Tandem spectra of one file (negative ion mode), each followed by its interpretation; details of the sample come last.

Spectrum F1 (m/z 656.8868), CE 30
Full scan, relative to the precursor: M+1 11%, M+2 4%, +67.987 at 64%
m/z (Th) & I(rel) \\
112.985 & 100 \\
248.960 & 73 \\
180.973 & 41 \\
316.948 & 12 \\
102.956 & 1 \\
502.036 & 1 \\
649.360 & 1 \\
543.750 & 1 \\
Likely inorganic or metal-containing ion. tR 16.7 min.

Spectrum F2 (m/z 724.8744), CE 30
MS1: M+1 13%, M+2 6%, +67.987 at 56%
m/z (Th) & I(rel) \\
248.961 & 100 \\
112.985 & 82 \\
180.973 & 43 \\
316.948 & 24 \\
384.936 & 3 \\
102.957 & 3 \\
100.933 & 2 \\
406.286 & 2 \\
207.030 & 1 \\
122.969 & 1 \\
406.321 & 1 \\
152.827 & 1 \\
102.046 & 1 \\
Likely salt cluster ion: C11H7O18F6Na8-. tR 16.7 min.

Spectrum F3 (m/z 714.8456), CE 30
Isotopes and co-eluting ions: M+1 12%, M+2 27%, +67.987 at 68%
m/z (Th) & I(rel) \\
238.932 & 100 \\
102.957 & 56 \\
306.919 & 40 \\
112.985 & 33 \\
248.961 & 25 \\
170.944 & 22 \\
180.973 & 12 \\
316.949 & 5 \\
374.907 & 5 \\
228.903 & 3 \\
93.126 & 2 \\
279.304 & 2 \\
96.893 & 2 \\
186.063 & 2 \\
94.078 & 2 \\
Likely salt cluster ion: C10H10O20ClNa10-. tR 16.7 min.

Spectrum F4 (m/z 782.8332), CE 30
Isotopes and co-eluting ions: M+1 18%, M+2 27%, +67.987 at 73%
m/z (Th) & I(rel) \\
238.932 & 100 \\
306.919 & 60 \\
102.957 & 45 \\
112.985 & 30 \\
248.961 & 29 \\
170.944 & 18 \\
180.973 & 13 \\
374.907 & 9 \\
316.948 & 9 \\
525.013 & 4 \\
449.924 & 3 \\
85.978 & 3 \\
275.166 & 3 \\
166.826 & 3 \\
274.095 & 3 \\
Likely salt cluster ion: C11H11O22ClNa11-. tR 16.7 min.

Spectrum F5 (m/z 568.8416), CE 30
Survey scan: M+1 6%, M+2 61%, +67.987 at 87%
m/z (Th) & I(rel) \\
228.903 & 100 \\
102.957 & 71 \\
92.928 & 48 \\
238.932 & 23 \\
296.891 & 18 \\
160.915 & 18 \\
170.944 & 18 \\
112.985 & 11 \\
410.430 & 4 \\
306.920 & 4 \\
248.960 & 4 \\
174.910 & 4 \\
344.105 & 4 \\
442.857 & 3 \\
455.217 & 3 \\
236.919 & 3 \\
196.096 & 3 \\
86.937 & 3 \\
Likely inorganic or metal-containing ion. tR 16.7 min.

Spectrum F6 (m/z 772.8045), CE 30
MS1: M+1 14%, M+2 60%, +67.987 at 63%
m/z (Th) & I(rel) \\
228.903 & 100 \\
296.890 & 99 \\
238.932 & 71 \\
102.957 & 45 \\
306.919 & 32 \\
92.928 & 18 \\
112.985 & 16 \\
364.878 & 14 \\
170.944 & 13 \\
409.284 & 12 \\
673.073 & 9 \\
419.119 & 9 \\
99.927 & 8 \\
Likely salt cluster ion: C10H10O20Cl2Na11-. tR 16.7 min.

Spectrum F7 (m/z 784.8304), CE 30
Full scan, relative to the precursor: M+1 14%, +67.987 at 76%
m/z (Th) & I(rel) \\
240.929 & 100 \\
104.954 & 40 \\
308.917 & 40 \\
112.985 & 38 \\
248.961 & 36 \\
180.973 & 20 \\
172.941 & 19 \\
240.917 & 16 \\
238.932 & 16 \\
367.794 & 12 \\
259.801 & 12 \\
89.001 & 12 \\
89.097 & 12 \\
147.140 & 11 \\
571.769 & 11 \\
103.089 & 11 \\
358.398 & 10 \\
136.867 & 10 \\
No annotation. tR 16.7 min.

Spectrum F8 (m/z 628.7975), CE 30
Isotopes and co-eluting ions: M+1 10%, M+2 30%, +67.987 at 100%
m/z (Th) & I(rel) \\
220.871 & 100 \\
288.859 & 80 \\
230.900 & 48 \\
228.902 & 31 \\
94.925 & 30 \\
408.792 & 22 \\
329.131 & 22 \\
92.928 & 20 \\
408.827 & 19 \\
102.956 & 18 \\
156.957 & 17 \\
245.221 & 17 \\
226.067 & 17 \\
Likely inorganic or metal-containing ion. tR 16.7 min.

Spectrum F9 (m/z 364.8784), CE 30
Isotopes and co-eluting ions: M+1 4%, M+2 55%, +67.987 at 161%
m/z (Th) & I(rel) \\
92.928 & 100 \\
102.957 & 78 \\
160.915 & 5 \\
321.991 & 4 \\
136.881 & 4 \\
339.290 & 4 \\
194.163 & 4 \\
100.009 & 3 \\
Likely inorganic or metal-containing ion. tR 16.7 min.

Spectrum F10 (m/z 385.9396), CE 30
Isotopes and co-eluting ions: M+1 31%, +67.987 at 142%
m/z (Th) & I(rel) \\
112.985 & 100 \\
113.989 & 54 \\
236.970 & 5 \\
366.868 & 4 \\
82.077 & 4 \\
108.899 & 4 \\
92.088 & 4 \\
Likely inorganic or metal-containing ion. This scan alone may not settle the call. tR 16.7 min.

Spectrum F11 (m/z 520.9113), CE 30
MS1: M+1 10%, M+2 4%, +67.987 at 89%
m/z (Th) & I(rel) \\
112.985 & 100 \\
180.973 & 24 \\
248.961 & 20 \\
Likely inorganic or metal-containing ion. tR 16.7 min.

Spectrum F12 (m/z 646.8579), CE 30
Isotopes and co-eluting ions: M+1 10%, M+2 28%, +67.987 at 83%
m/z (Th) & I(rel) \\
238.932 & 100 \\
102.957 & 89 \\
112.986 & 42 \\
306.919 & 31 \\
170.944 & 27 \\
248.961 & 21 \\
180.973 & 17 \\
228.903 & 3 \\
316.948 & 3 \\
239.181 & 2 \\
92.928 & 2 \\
Likely inorganic or metal-containing ion. tR 16.7 min.

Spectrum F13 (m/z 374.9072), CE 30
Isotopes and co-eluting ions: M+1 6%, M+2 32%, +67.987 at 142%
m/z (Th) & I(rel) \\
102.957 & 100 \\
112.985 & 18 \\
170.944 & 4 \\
Likely salt cluster ion: C5H5O10ClNa5-. tR 16.7 min.

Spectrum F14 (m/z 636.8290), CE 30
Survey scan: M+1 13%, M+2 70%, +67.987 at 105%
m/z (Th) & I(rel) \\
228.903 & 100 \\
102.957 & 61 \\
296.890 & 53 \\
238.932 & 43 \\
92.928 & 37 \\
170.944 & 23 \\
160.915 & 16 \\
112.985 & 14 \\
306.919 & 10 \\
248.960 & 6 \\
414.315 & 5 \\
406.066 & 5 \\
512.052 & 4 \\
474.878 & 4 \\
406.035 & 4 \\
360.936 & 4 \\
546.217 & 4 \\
Likely inorganic or metal-containing ion. tR 16.7 min.

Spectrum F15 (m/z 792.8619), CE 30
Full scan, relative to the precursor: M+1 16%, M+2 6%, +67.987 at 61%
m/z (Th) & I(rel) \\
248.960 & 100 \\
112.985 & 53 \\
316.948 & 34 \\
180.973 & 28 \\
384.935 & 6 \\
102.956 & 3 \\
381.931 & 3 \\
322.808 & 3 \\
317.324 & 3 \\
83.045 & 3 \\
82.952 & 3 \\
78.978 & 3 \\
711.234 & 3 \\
Likely salt cluster ion: C12H8O20F6Na9-. tR 16.7 min.

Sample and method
Organism: Helicoverpa armigera
Instrument: Thermo Fusion Tribrid Orbitrap
Sample: treatment: artificial diet with rCanPI-7 protease inhibitor; material: whole larvae; time: late response (48 h); medium: artificial diet; method: negative mode; sample source: Late
Dataset: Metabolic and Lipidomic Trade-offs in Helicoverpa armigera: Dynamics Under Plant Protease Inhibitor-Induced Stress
